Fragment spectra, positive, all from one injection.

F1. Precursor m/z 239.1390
85.0675 30
130.0872 75 C6H12NO2+
134.0967 999 C9H12N+
135.0981 96
136.1162 33
151.1281 32
186.0341 32
197.1312 236
198.1362 39
208.1219 32
230.0881 32
239.1375 678 C12H19N2O3+ (precursor)
Assignment: Ion C12H19N2O3+, likely [M+H]+ of C12H18N2O3; structure open. Likely class: Carboxylic acids and derivatives. A better scan would help confirm this. Confidence 0.87. Eluted at 4.3 min.
Structure candidates for C12H18N2O3 [M+H]+, most likely first: CC(=O)NC(CCCCn1cccc1)C(=O)O (in silico): 16% | other: 84%

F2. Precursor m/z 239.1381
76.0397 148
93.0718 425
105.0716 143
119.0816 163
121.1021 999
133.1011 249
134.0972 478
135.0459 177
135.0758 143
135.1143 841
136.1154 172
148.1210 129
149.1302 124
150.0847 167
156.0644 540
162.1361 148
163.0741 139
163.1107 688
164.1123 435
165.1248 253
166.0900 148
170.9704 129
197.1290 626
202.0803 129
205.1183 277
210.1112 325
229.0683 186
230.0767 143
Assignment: Composition C12H19N2O3+; not identified further. A better scan would help confirm this. Eluted at 4.3 min.

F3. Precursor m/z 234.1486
101.0613 33
133.0701 42
144.0851 55
145.0892 53
149.1325 35
157.0920 51
172.0760 169 C11H10NO+ (C3H10O lost)
173.0846 92
174.0450 32
180.0458 39
181.1258 36
186.0885 168
188.1080 75 C12H14NO+ (C2H6O lost)
189.0699 34
192.9839 42
201.1148 480
202.1198 92
204.1393 35
206.7668 39
212.0535 33
214.0809 60
216.1053 73
216.1387 999 C14H18NO+ (H2O lost)
217.0798 36
217.1427 117
223.0285 34
231.0842 35
234.1490 306 C14H20NO2+ (precursor)
Assignment: Composition C14H20NO2+; not identified further. Likely class: Indoles and derivatives. A better scan would help confirm this. Confidence 0.98. Eluted at 4.3 min.

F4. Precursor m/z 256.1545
93.0713 43
101.0662 56
105.0686 108 C8H9+
121.1022 223 C9H13+
123.1182 107 C9H15+
135.1120 107
137.1331 61 C10H17+
139.1157 51
145.1029 148
153.1304 115
163.1125 304 C11H15O+ (C2H7NO3 lost)
164.1148 129
165.1270 51 C11H17O+ (C2H5NO3 lost)
181.1227 659 C11H17O2+ (C2H5NO2 lost)
182.1305 47
184.0987 50
195.0985 83
208.0626 46
214.1063 97 C10H16NO4+ (C3H6 lost)
221.1535 46
223.0945 68
237.1474 186
238.1445 70 C13H20NO3+ (H2O lost)
239.1522 51
240.1630 218
244.0983 45
245.0741 60
256.1535 999 C13H22NO4+ (precursor)
Assignment: Tentative composition C13H22NO4+. Confidence 0.82. Eluted at 4.3 min.

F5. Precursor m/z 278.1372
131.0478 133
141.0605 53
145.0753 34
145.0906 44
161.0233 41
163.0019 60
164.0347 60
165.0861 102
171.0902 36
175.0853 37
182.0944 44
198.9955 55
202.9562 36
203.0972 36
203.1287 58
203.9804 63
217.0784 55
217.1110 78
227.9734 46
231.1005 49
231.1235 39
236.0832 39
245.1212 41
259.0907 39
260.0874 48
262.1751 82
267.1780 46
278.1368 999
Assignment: Tentative composition C13H21NNaO4+. This ion alone may not settle the call. Eluted at 4.3 min.

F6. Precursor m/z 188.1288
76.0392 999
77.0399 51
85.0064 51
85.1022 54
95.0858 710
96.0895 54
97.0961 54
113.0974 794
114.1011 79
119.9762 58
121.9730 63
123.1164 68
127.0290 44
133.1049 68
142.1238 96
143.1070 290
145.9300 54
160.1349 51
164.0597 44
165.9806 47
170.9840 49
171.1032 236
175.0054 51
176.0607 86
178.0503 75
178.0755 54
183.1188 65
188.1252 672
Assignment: Losses from the precursor: NH3 to 171.1032, CH3NO to 143.1070, C2H5NO2 to 113.0974. Formula candidates: C9H18NO3+, score 0.92. Top candidate: [M+H]+ of C9H17NO3. If C9H18NO3+: fragments: 143.1070 C8H15O2+, 142.1238 C8H16NO+, 113.0974 C7H13O+, 95.0858 C7H11+, 85.1022 C6H13+, 76.0392 C2H6NO2+. Eluted at 4.3 min.

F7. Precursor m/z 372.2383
76.0389 38
85.0273 43 C4H5O2+
93.0704 11 C7H9+
95.0845 35 C7H11+
99.0435 31 C5H7O2+
107.0854 15 C8H11+
109.1005 17 C8H13+
119.0869 18 C9H11+
123.1159 18 C9H15+
125.0968 71 C8H13O+
133.1017 36 C10H13+
144.1003 34
147.1174 28 C11H15+
149.1346 10
151.1125 46 C10H15O+
159.1219 10
163.0756 10 C10H11O2+
165.1286 20 C11H17O+
169.1204 39
171.1418 11
188.0728 12 C8H14NO2S+
188.1269 158 C9H18NO3+
213.0716 35
239.0939 25
295.1560 65 C13H27O5S+ (C3H11NO lost)
358.1913 12
370.1750 11
372.2382 999 C16H38NO6S+ (precursor)
Assignment: Tentative composition C16H38NO6S+. The call may need more than this one scan. Confidence 0.53. Eluted at 4.4 min.

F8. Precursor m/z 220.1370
97.1014 76 C7H13+
125.0960 155 C8H13O+ (C2H9NOS lost)
143.1065 66 C8H15O2+ (C2H7NS lost)
203.1102 999 C10H19O2S+ (NH3 lost)
204.1133 98
220.1368 321 C10H22NO2S+ (precursor)
Assignment: Tentative composition C10H22NO2S+. A better scan would help confirm this. Confidence 0.68. Eluted at 4.4 min.

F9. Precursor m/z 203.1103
79.0528 26
81.0709 30 C6H9+
83.0855 160 C6H11+
87.0428 24 C4H7O2+
97.1004 310 C7H13+
98.1024 25
107.0853 95 C8H11+ (C2H8O2S lost)
115.0562 28 C6H11S+ (C4H8O2 lost)
125.0956 560 C8H13O+ (C2H6OS lost)
126.1001 97
143.1065 335 C8H15O2+ (C2H4S lost)
172.0224 19
179.9881 18
203.1098 999 C10H19O2S+ (precursor)
Assignment: Tentative composition C10H19O2S+. Confidence 0.84. Eluted at 4.4 min.

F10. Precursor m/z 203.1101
79.0498 75
81.0689 54 C6H9+
82.0791 49
83.0871 81
97.1016 438 C7H13+
101.0917 37
107.0846 43 C8H11+ (C2H8O2S lost)
115.0582 106 C6H11S+ (C4H8O2 lost)
116.0645 33
125.0669 47
125.0953 999 C8H13O+ (C2H6OS lost)
126.0998 81
126.1172 52
131.0513 35
134.9766 31
135.1151 37
143.1070 278 C8H15O2+ (C2H4S lost)
158.0588 41
159.0769 33
161.1176 52
163.1445 33
175.0739 45
176.0080 31
178.9884 43
185.0191 38
185.0690 45
188.9708 35
203.1111 750 C10H19O2S+ (precursor)
Assignment: Tentative composition C10H19O2S+. Confidence 0.84. Eluted at 4.4 min.

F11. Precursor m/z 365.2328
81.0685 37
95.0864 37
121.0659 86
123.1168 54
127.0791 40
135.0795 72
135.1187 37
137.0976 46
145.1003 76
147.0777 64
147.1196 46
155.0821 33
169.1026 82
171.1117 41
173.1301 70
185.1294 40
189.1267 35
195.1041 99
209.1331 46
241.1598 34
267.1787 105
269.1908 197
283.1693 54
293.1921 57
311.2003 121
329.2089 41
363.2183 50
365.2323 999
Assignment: Tentative composition C21H33O5+. Eluted at 4.4 min.

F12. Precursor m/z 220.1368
97.1015 62 C7H13+
125.0945 151
143.1053 70 C8H15O2+ (C2H7NS lost)
203.1098 999 C10H19O2S+ (NH3 lost)
204.1119 92
220.1357 492 C10H22NO2S+ (precursor)
Assignment: Tentative composition C10H22NO2S+. A better scan would help confirm this. Confidence 0.70. Eluted at 4.4 min.

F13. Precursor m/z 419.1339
99.0084 74 C4H3O3+
107.0488 459 C7H7O+
113.0240 67 C5H5O3+
123.0438 554 C7H7O2+
133.0656 394 C9H9O+
141.0177 105 C6H5O4+
147.0440 385 C9H7O2+
159.0323 88
165.0546 185 C9H9O3+
173.0573 71
188.0454 189
189.0530 128 C11H9O3+
201.0542 170 C12H9O3+
202.0618 66
243.1015 999 C15H15O3+
244.1076 101
255.1026 178 C16H15O3+
263.0544 65 C13H11O6+
267.1018 352 C17H15O3+
285.1089 140
308.1046 972
309.1085 288
339.1219 93 C20H19O5+ (CH4O4 lost)
347.0934 63 C21H15O5+ (H8O4 lost)
365.1000 174 C21H17O6+ (3 H2O lost)
383.1128 964 C21H19O7+ (2 H2O lost)
384.1179 160
419.1327 80 C21H23O9+ (precursor)
Assignment: Ion C21H23O9+, likely [M+H]+ of C21H22O9; structure open. Confidence 0.87. Eluted at 4.4 min.
Structure candidates for C21H22O9 [M+H]+, most likely first: Equol 7-O-glucuronide, O=C(O)C1OC(Oc2ccc3c(c2)OCC(c2ccc(O)cc2)C3)C(O)C(O)C1O: 18% | Equol 4'-O-glucuronide, O=C(O)C1OC(Oc2ccc(C3COc4cc(O)ccc4C3)cc2)C(O)C(O)C1O: 3% | other: 79%

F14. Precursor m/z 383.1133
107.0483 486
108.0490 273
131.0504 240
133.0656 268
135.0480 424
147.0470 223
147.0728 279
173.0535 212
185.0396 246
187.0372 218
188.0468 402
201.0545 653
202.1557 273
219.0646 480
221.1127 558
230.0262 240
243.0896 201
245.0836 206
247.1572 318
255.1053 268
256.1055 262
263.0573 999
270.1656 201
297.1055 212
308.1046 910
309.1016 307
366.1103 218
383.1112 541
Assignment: Tentative composition C21H19O7+. A better scan would help confirm this. Eluted at 4.5 min.

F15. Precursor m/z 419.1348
93.0605 85
107.0495 502 C7H7O+
123.0440 301 C7H7O2+
147.0464 102
155.1071 144 C9H15O2+
159.0275 186 C6H7O5+
184.1089 102
185.0484 89
239.1589 102
243.1023 768 C15H15O3+
255.1018 132 C16H15O3+
255.1586 85
257.1927 127
263.0580 85
264.1124 85
267.1010 313 C17H15O3+
271.1736 112
279.1884 117
285.1136 216 C17H17O4+
303.1536 92
308.1039 999
309.1090 204
337.1053 99 C20H17O5+ (CH6O4 lost)
383.1146 420 C21H19O7+ (2 H2O lost)
393.6565 97
416.2663 124
417.1673 152
417.2687 288
Assignment: Tentative composition C21H23O9+. Confidence 0.66. Eluted at 4.5 min.
Structure candidates for C21H22O9 [M+H]+, most likely first: Equol 7-O-glucuronide, O=C(O)C1OC(Oc2ccc3c(c2)OCC(c2ccc(O)cc2)C3)C(O)C(O)C1O: 9% | O=C(C=Cc1ccc(O)cc1)OC1OC(Oc2ccccc2CO)C(O)C(O)C1O: 6% | Equol 4'-O-glucuronide, O=C(O)C1OC(Oc2ccc(C3COc4cc(O)ccc4C3)cc2)C(O)C(O)C1O: 4% | other: 81%

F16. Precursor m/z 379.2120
109.1021 35 C8H13+
119.0848 33 C9H11+
121.0645 162 C8H9O+
123.0799 42 C8H11O+
123.1112 27
128.0620 26
145.1043 29
147.1137 28
149.0965 32 C10H13O+
157.1010 61 C12H13+
159.1136 42
171.1191 31
175.0764 35 C11H11O2+
191.1009 29
211.1139 34
217.1287 48
239.1458 26
267.1724 87 C19H23O+
268.1866 53
297.1845 57 C20H25O2+ (CH6O4 lost)
307.1677 86 C21H23O2+ (H8O4 lost)
315.1846 27
325.1794 102 C21H25O3+ (3 H2O lost)
326.1880 35
343.1910 109 C21H27O4+ (2 H2O lost)
361.2046 36
377.2722 86
379.2119 999 C21H31O6+ (precursor)
Assignment: Ion C21H31O6+, likely [M+H]+ of C21H30O6; structure open. Confidence 0.84. Eluted at 4.5 min.
Structure candidates for C21H30O6 [M+H]+, most likely first: 6-beta-Hydroxycortisol, CC12CCC(=O)C=C1C(O)CC1C2C(O)CC2(C)C1CCC2(O)C(=O)CO: 19% | CC12CCC(=O)C=C1CCC1C2C(O)CC2(C)C1CC(O)C2(O)C(=O)CO: 7% | CC(=O)C1CCC2(O)C3=CC(=O)C4CC(O)C(O)CC4(C)C3(O)CCC12C: 5% | other: 69%

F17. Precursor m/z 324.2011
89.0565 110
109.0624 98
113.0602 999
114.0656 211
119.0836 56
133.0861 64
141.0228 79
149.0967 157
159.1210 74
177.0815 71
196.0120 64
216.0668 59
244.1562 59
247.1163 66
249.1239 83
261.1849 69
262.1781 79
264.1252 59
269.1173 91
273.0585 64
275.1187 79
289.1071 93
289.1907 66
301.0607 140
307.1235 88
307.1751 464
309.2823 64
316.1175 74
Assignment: Losses from the precursor: NH3 to 307.1751. Formula candidates: C14H30NO7+, score 0.52. Top candidate: [M+NH4]+ of C14H26O7. If C14H30NO7+: assigned ions: 307.1751 C14H27O7+, 247.1163 C11H19O6+, 244.1562 C12H22NO4+, 149.0967 C10H13O+, 133.0861 C6H13O3+, 113.0602 C6H9O2+. Eluted at 4.5 min.

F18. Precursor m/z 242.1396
76.0404 672 C2H6NO2+
79.0533 187 C6H7+
85.0668 76
93.0711 106 C7H9+
107.0862 728 C8H11+
121.0319 98
121.0640 84 C8H9O+
121.1017 319 C9H13+
123.0373 92
125.0971 235 C8H13O+
131.0844 123 C10H11+
149.0955 473 C10H13O+ (C2H7NO3 lost)
162.0281 104
167.0694 230 C9H11O3+ (C3H9NO lost)
167.1087 134
169.1232 78 C10H17O2+ (C2H3NO2 lost)
172.9910 76
178.1209 311
185.2307 92
197.1330 90
198.1523 95
206.1165 78 C12H16NO2+ (2 H2O lost)
223.0933 92
224.1280 999 C12H18NO3+ (H2O lost)
225.0982 73
227.0858 73
240.1240 90
242.1386 839 C12H20NO4+ (precursor)
Assignment: Tentatively the lipid FA 10:2;O amide of glycine (C12H19NO4, [M+H]+). Confidence 0.77. Eluted at 4.5 min.

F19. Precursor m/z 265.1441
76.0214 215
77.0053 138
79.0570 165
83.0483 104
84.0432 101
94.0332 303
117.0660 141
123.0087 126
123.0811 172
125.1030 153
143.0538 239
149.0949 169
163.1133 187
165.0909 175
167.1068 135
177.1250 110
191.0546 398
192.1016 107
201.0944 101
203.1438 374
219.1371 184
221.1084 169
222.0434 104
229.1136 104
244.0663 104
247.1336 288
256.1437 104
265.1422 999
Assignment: Ion C15H21O4+, likely [M+H]+ of C15H20O4; structure open. Eluted at 4.5 min.

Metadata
Source: Mus musculus
Instrument: Bruker impact HD (Q-TOF)
Preparation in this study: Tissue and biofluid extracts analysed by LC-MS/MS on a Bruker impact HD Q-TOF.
Material: urine
Time: embryonic day 17.5
Treatment: poly(I:C) (maternal immune stimulation)
Data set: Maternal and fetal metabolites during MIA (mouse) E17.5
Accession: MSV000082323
